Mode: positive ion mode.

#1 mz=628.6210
91.054	12	C7H7+
93.070	66	C7H9+
95.085	89	C7H11+
96.088	16
97.101	49	C7H13+
101.059	10	C5H9O2+
105.070	24	C8H9+
107.085	64	C8H11+
109.101	74	C8H13+
111.044	14	C6H7O2+
111.116	15	C8H15+
119.086	20	C9H11+
121.101	76	C9H13+
122.104	13
123.117	41	C9H15+
131.086	15	C10H11+
133.102	14	C10H13+
135.117	54	C10H15+
136.121	13
137.133	11	C10H17+
147.117	10	C11H15+
149.132	19	C11H17+
151.149	11	C11H19+
161.134	12
163.148	35	C12H19+
164.152	10
177.164	12	C13H21+
189.164	11	C14H21+
265.252	19	C18H33O+
350.870	26
353.043	12
368.881	25
374.853	17
451.986	14
452.975	100
610.632	23
Annotation?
Ion formula probably C39H82NO4+. A better scan would help confirm this. Retention time: 4031 s.

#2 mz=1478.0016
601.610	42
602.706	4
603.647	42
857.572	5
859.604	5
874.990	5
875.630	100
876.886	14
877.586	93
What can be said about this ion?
Ion formula probably C81H148NaO17P2+. A better scan would help confirm this. Some main peaks are unassigned, so the spectrum may be mixed. Retention time: 4034 s.

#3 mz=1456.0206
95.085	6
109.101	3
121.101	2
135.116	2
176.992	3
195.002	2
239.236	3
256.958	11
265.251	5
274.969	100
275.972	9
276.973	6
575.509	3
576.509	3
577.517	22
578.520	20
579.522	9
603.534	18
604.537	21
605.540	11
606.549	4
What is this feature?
Ion formula probably C81H149O17P2+. This ion alone may not settle the call. Some main peaks are unassigned, so the spectrum may be mixed. Retention time: 4034 s.

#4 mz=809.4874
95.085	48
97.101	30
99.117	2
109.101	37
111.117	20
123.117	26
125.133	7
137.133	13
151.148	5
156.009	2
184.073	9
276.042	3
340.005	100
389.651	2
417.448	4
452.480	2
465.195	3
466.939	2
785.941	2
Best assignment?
Low-mass fragments fit 137.133 C10H17+, 125.133 C9H17+, 123.117 C9H15+, 111.117 C8H15+, 109.101 C8H13+, 97.101 C7H13+, 95.085 C7H11+. Retention time: 4040 s.

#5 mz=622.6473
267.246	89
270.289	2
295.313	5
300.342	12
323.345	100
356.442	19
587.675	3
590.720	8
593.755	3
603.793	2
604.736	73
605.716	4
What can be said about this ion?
Ion formula probably C41H84NO2+. A better scan would help confirm this. Some main peaks are unassigned, so the spectrum may be mixed. Retention time: 4042 s.

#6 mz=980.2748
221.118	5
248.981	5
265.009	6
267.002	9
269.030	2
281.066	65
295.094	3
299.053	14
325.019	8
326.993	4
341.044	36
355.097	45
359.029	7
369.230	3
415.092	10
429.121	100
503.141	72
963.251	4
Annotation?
Likely siloxane background ion. A better scan would help confirm this. Retention time: 4047 s.

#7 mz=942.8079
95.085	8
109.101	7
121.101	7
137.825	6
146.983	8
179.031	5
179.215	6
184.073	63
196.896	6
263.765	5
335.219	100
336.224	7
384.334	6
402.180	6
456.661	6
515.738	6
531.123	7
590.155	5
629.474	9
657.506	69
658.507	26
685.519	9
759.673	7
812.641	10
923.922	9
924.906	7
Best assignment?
Low-mass fragments fit 121.101 C9H13+, 109.101 C8H13+, 95.085 C7H11+. Retention time: 4073 s.

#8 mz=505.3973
95.085	92	C7H11+
97.101	72	C7H13+
104.991	20
109.101	100	C8H13+
111.117	50	C8H15+
123.117	71	C9H15+
135.116	40	C10H15+
137.132	53	C10H17+
149.134	28
151.148	37	C11H19+
159.019	19
160.869	15
163.148	28	C12H19+
165.165	29	C12H21+
169.169	20
226.875	18
247.280	18
287.031	18
359.371	21
396.778	20
406.345	73	C29H44N+ (loss of CH9NO4)
407.346	22
445.266	33
Best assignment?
Ion formula probably C30H53N2O4+. A better scan would help confirm this. Retention time: 4077 s.

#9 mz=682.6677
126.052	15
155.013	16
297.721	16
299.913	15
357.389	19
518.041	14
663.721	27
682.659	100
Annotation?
Ion formula probably C43H88NO4+. A better scan would help confirm this. Retention time: 4087 s.

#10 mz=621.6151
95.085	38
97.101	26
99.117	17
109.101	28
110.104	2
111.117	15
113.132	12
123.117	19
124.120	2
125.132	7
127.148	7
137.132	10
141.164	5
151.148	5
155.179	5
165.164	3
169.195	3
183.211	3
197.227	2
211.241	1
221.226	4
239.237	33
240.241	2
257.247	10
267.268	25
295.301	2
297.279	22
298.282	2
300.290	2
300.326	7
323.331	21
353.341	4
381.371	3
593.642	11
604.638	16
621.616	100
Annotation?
Ranked ion formulas (unconfirmed): C41H81O3+ (score 0.52, explains 87%). Top candidate: [M+H]+ of C41H80O3. Assuming C41H81O3+: fragments: 381.371 C25H49O2+, 353.341 C23H45O2+, 323.331 C22H43O+, 297.279 C19H37O2+, 295.301 C20H39O+, 267.268 C18H35O+, 257.247 C16H33O2+, 239.237 C16H31O+, 221.226 C16H29+, 197.227 C14H29+, 183.211 C13H27+, 169.195 C12H25+, 165.164 C12H21+, 155.179 C11H23+, 151.148 C11H19+, 141.164 C10H21+, 137.132 C10H17+, 127.148 C9H19+, 125.132 C9H17+, 123.117 C9H15+, 113.132 C8H17+, 111.117 C8H15+, 109.101 C8H13+, 99.117 C7H15+, 97.101 C7H13+, 95.085 C7H11+. Retention time: 4087 s.

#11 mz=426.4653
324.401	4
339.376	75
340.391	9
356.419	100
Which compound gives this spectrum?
Ion formula C28H60NO+; adduct and structure open. A better scan would help confirm this. Some main peaks are unassigned, so the spectrum may be mixed. Retention time: 4093 s.

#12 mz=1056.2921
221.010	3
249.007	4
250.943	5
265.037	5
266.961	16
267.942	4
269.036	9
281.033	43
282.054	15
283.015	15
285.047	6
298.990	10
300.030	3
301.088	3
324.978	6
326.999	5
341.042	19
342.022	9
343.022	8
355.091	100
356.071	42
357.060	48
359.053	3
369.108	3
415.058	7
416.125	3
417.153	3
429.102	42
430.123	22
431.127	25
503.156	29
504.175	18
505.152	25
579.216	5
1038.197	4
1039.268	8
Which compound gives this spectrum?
Likely siloxane background ion. A better scan would help confirm this. Retention time: 4095 s.

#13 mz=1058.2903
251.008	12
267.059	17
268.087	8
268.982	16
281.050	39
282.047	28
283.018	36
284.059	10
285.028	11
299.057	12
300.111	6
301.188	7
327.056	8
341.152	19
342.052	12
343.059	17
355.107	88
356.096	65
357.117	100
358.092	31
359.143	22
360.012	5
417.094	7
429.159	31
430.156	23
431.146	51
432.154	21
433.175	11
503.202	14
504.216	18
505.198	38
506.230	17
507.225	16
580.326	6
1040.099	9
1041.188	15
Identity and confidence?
Likely siloxane background ion. A better scan would help confirm this. Retention time: 4098 s.

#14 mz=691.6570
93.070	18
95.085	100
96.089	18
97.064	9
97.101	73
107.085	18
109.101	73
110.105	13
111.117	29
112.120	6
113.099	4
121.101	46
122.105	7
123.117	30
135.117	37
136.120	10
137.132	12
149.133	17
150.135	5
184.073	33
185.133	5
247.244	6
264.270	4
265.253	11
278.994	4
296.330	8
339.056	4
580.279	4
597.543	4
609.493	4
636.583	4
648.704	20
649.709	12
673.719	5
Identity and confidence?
Ranked ion formulas (unconfirmed): C45H87O4+ (score 0.77, explains 79%). Top candidate: [M+H]+ of C45H86O4. Assuming C45H87O4+: assigned ions: 265.253 C18H33O+, 185.133 C14H17+, 149.133 C11H17+, 137.132 C10H17+, 135.117 C10H15+, 123.117 C9H15+, 121.101 C9H13+, 111.117 C8H15+, 109.101 C8H13+, 107.085 C8H11+, 97.101 C7H13+, 97.064 C6H9O+, 95.085 C7H11+, 93.070 C7H9+. Retention time: 4098 s.

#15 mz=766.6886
467.519	35	C32H67O+
493.585	29
495.526	59
521.554	100
522.175	2
523.534	8
549.546	57
577.573	7
749.757	10
What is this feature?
Ion formula C47H92NO6+; adduct and structure open. Class: Glycerolipids. A better scan would help confirm this. Retention time: 4116 s.

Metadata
Source: Homo sapiens
Instrument: LTQ Orbitrap Velos
Preparation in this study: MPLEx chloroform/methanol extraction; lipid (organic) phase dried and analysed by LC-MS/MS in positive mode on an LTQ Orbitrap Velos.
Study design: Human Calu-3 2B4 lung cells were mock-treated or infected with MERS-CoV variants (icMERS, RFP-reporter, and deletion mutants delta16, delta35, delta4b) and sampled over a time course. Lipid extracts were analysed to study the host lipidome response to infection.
Material: Calu-3 2B4 cells
Treatment: MERS-CoV delta4b mutant infection
Time: 0 hours
Method: lipidomics, positive mode
Data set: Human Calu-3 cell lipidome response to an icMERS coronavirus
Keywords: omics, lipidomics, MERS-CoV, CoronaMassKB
